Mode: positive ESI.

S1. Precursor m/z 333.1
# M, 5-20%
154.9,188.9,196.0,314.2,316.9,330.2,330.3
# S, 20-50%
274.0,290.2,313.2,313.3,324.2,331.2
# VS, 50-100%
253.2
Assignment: Best ion formula, uncertain: C20H22NaO3+. Another ion of the same compound would help confirm this. It comes off at 361 s.

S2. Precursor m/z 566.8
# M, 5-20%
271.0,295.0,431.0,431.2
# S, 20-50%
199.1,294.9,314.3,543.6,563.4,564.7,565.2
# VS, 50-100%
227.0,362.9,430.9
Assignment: Likely inorganic or metal-containing ion. It comes off at 554 s.

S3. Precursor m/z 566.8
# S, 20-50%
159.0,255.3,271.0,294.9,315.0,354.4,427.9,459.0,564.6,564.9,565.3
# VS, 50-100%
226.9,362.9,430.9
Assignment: Likely inorganic or metal-containing ion. It comes off at 564 s.

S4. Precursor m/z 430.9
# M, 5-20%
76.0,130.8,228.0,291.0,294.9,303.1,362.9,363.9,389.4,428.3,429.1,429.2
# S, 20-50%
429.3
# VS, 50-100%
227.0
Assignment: Likely inorganic or metal-containing ion. It comes off at 578 s.

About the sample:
Source: Homo sapiens
Mass spectrometer: maXis
Material: skin swab
Method: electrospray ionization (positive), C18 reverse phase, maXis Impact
Clinical group: healthy
Extract: ethanol-water (1:1)
Title: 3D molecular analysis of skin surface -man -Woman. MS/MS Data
